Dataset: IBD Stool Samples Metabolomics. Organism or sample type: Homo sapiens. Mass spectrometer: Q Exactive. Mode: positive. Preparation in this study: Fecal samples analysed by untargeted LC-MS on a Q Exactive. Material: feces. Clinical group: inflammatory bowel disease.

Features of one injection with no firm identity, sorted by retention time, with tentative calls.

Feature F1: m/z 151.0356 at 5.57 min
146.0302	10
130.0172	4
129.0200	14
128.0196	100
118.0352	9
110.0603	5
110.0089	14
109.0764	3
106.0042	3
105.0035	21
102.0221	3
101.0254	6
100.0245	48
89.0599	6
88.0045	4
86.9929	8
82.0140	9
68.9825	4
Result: Probably not a sample metabolite as such: magnesium adduct ion, MgC5H7N2O2+. (p = 0.79)

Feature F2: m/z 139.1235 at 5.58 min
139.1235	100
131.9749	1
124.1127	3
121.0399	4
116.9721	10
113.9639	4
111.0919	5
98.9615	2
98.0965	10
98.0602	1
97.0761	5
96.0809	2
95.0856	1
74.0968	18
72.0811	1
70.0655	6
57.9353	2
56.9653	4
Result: Tentative composition C8H15N2+. This scan alone may not settle the call. (p = 0.72).
Annotated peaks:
70.0655: C4H8N+
72.0811: C4H10N+
74.0968: C4H12N+
95.0856: C7H11+
96.0809: C6H10N+
97.0761: C5H9N2+
98.0965: C6H12N+
111.0919: C6H11N2+
139.1235: C8H15N2+ (precursor)

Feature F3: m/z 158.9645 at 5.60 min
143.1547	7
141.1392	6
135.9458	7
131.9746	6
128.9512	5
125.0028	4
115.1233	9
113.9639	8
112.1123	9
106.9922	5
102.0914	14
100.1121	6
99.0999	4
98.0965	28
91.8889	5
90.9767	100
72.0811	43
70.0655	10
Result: Formula: undetermined. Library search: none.

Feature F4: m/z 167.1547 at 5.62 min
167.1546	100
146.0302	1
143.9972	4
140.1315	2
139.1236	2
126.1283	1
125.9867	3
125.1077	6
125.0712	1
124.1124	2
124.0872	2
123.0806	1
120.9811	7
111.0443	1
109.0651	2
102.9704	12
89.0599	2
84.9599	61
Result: Tentative composition C10H19N2+. The call may need more than this one scan.

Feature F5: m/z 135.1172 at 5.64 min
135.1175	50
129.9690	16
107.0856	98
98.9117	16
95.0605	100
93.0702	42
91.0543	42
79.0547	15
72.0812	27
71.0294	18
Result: Tentatively Carveol, C=C(C)C1CC=C(C)C(O)C1 (C10H16O, [M+H-H2O]+). (p = 0.53).
Possible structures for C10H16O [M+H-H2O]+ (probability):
Carveol, C=C(C)C1CC=C(C)C(O)C1: 0.53
Perillyl alcohol, C=C(C)C1CC=C(CO)CC1: 0.05
none of these: 0.42
Annotated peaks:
79.0547: C6H7+
91.0543: C7H7+
93.0702: C7H9+
107.0856: C8H11+
135.1175: C10H15+ (precursor)

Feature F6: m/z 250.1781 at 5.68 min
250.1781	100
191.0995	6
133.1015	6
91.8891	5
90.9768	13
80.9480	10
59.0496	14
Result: Composition C13H25NNaO2+; not identified further. Another ion of the same compound would help confirm this.

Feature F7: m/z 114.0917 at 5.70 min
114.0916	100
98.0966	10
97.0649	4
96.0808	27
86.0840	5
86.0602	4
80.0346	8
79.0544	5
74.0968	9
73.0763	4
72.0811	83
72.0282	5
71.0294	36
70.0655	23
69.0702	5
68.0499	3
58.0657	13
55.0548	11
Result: Likely formula C6H11NO ([M+H]+, ion C6H12NO+). (p = 0.87).
Possible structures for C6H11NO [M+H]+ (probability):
3-iminohexan-2-one, CCCC(=N)C(C)=O: 0.08
2-Acetylpyrrolidine, CC(=O)C1CCCN1: 0.05
5-iminohexan-2-one, CC(=N)CCC(C)=O: 0.03
none of these: 0.84
Annotated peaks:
55.0548: C4H7+
58.0657: C3H8N+
68.0499: C4H6N+
69.0702: C5H9+
70.0655: C4H8N+
72.0811: C4H10N+
79.0544: C6H7+
86.0602: C4H8NO+
96.0808: C6H10N+
97.0649: C6H9O+
114.0916: C6H12NO+ (precursor)

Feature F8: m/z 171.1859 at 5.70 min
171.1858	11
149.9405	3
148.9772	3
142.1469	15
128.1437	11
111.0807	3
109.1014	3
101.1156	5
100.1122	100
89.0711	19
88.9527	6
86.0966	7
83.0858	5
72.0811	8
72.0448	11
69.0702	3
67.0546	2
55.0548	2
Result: Likely formula C10H22N2 ([M+H]+, ion C10H23N2+). (p = 0.88).
Annotated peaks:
72.0811: C4H10N+
83.0858: C6H11+
86.0966: C5H12N+
100.1122: C6H14N+
128.1437: C8H18N+
171.1858: C10H23N2+ (precursor)
